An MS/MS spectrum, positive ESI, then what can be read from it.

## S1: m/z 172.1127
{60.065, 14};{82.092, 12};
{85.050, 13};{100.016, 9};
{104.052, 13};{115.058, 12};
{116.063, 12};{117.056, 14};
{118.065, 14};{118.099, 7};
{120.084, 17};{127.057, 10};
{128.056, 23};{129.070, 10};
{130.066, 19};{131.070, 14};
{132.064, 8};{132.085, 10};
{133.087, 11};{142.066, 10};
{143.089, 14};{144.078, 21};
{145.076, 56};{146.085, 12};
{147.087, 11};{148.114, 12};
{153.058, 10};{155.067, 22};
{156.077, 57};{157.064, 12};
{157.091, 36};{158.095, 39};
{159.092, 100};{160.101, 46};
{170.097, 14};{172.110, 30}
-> Tentative composition C12H14N+. Another ion of the same compound would help confirm this. Some main peaks are unassigned, so the spectrum may be mixed. Eluted at 12.4 min.

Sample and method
Species: Homo sapiens
Mass spectrometer: maXis
Sample metadata: material: sputum; method: UPLC-MS/MS, maXis
Project: CF and non-CF sputa UPLC-MS/MS
MassIVE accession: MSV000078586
